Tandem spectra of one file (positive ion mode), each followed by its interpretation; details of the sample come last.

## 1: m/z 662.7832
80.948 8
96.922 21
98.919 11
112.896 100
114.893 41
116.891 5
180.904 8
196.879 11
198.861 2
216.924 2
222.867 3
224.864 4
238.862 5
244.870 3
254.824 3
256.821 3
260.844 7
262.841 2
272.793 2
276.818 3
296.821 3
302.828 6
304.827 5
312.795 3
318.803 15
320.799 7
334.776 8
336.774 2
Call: Reads as inorganic or metal-containing ion. Estimated probability 0.65. RT = 0.6 min

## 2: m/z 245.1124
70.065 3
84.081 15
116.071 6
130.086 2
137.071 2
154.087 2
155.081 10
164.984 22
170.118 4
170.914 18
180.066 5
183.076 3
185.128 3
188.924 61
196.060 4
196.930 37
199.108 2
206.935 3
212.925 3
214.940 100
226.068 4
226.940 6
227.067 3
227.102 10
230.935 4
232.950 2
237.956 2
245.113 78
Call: The ion is C10H17N2O5+. A better scan would help confirm this. Some main peaks are unassigned, so the spectrum may be mixed. RT = 0.7 min

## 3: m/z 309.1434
70.065 2 C4H8N+
72.081 2 C4H10N+
84.081 3 C5H10N+
86.096 1
87.044 6 C4H7O2+
123.044 1
128.070 2 C6H10NO2+
136.075 1 C8H10NO+
166.904 1
177.102 2 C10H13N2O+
189.018 1
194.081 2 C10H12NO3+
205.097 31 C11H13N2O2+
209.060 1 C14H9O2+
220.095 1
223.108 9 C11H15N2O3+ loss of C4H6O2
245.093 2 C13H13N2O3+ loss of C2H8O2
247.107 2 C13H15N2O3+ loss of C2H6O2
261.125 1
263.102 12 C13H15N2O4+ loss of C2H6O
265.118 11 C13H17N2O4+ loss of C2H4O
290.103 7
291.098 13
291.134 20 C15H19N2O4+ loss of H2O
309.144 100 C15H21N2O5+ (precursor)
Call: Tentative composition C15H21N2O5+. Estimated probability 0.71. RT = 2.4 min

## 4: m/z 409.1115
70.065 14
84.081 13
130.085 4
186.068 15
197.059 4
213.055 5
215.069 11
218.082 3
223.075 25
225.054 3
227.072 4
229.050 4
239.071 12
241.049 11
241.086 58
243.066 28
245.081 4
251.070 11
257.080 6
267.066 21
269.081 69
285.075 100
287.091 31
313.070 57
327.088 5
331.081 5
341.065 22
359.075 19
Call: By mass alone: 84.081 C5H10N+, 70.065 C4H8N+. No formula scored well. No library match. RT = 2.4 min

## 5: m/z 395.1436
84.081 3
271.106 11
285.122 2
313.117 17 C17H17N2O4+ loss of CH6O4
315.099 2
315.133 13 C17H19N2O4+ loss of CH4O4
331.127 5
333.143 7 C17H21N2O5+ loss of CH2O3
341.076 2
341.113 6 C18H17N2O5+ loss of 3 H2O
349.139 6 C17H21N2O6+ loss of CH2O2
359.124 33 C18H19N2O6+ loss of 2 H2O
377.134 84 C18H21N2O7+ loss of H2O
395.144 100 C18H23N2O8+ (precursor)
Call: Likely formula C18H22N2O8 ([M+H]+, ion C18H23N2O8+). Estimated probability 0.81. RT = 2.5 min

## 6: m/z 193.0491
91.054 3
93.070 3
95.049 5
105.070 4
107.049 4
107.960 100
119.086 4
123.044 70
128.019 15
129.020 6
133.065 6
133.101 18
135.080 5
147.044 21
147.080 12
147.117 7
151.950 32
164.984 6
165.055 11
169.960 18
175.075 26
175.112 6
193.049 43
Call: Tentative composition C10H9O4+. Some main peaks are unassigned, so the spectrum may be mixed. RT = 3.1 min

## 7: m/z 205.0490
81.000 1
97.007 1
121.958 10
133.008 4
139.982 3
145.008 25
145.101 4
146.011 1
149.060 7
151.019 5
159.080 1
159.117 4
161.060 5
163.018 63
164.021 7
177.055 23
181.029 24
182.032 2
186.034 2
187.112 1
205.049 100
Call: Tentative composition C11H9O4+. RT = 3.1 min

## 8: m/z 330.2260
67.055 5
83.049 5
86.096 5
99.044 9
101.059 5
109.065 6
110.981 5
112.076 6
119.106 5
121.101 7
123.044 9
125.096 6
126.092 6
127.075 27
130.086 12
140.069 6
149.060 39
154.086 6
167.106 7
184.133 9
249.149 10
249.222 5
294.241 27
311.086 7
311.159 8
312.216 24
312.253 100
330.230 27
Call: Tentative composition C17H32NO5+. RT = 3.6 min

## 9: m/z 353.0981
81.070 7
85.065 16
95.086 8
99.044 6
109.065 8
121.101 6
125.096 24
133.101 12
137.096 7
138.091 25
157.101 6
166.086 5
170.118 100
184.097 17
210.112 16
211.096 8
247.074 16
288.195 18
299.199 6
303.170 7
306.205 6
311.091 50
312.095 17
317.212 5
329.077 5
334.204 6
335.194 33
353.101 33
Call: Tentative composition C18H18NaO6+. RT = 3.7 min

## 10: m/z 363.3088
81.070 93 C6H9+
85.065 64 C5H9O+
93.070 52 C7H9+
95.086 99 C7H11+
97.065 23 C6H9O+
97.101 20 C7H13+
99.081 28 C6H11O+
107.085 57 C8H11+
109.101 100 C8H13+
111.081 52 C7H11O+
121.101 90 C9H13+
123.081 20 C8H11O+
123.117 76 C9H15+
125.096 26 C8H13O+
133.101 50 C10H13+
135.117 60 C10H15+
137.097 18 C9H13O+
137.132 57 C10H17+
145.102 18 C11H13+
147.116 23 C11H15+
149.132 60 C11H17+
161.096 22
163.148 28 C12H19+
177.164 25 C13H21+
191.179 18 C14H23+
291.196 23
291.267 21
345.169 20
Call: Likely formula C20H42O5 ([M+H]+, ion C20H43O5+). Estimated probability 0.89. RT = 4.0 min

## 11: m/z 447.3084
95.086 5 C7H11+
109.065 11 C7H9O+
121.101 7 C9H13+
131.086 5 C10H11+
133.101 5 C10H13+
135.117 5 C10H15+
142.086 14
143.086 5 C11H11+
145.101 7 C11H13+
147.117 10 C11H15+
157.101 5 C12H13+
159.117 6 C12H15+
160.097 100
161.100 13
171.117 12 C13H15+
185.132 5 C14H17+
212.164 6
225.164 4 C17H21+
230.175 13
231.178 4
241.195 4
253.195 89 C19H25+
260.186 10
269.189 4 C19H25O+
271.205 93 C19H27O+
287.201 5 C19H27O2+
289.216 40 C19H29O2+
332.206 7
Call: The ion is C27H43O5+. Estimated probability 1.00. RT = 4.2 min

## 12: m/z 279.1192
81.070 1
95.085 1 C7H11+
145.101 1
149.023 1
159.117 3 C12H15+
171.117 1
187.074 1
187.112 13 C13H15O+ loss of H5NaO4
189.053 1
189.127 1
204.076 28 C10H13NaO3+•
215.107 10
233.117 11
248.102 7 C12H17NaO4+•
249.109 1 C12H18NaO4+ loss of CH2O
261.112 3
279.120 100 C13H20NaO5+ (precursor)
Call: Tentative composition C13H20NaO5+. Estimated probability 0.79. RT = 4.6 min

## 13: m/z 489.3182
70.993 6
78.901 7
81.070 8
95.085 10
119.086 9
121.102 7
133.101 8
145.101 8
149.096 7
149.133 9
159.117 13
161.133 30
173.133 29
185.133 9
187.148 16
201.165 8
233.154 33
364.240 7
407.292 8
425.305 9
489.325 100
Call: Precursor loses CH2O2 + H2O to 425.305. By mass alone: 173.133 C13H17+, 161.133 C12H17+, 159.117 C12H15+, 149.133 C11H17+, 149.096 C10H13O+, 145.101 C11H13+, 133.101 C10H13+, 119.086 C9H11+, 95.085 C7H11+, 81.070 C6H9+. No formula scored well. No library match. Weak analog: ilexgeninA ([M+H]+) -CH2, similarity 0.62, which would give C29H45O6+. RT = 5.2 min

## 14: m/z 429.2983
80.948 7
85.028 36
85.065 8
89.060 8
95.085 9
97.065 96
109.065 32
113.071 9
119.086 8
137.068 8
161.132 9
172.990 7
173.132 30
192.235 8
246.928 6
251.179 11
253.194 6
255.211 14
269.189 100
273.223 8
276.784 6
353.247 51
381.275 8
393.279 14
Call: Precursor loses 2 H2O to 393.279. Ranked ion formulas (unconfirmed): C27H41O4+, score 0.82. Assuming C27H41O4+: peaks explained: 393.279 C27H37O2+, 353.247 C24H33O2+, 269.189 C19H25O+, 255.211 C19H27+, 253.194 C19H25+, 251.179 C19H23+, 173.132 C13H17+, 161.132 C12H17+, 119.086 C9H11+, 109.065 C7H9O+, 97.065 C6H9O+, 95.085 C7H11+, 85.065 C5H9O+, 85.028 C4H5O2+. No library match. RT = 7.2 min

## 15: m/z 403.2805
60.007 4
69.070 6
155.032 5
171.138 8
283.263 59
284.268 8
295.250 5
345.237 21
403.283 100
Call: By mass alone: 171.138 C10H19O2+, 69.070 C5H9+. No formula scored well. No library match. RT = 7.7 min

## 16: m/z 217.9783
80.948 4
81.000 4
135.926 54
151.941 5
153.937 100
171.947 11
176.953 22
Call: Reads as inorganic or metal-containing ion. Estimated probability 0.80. RT = 7.8 min

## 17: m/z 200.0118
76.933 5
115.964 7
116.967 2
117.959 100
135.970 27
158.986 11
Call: Reads as inorganic or metal-containing ion. Estimated probability 0.80. RT = 12.0 min

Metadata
Species: Equus quagga boehmi
Instrument: Q Exactive
Sample: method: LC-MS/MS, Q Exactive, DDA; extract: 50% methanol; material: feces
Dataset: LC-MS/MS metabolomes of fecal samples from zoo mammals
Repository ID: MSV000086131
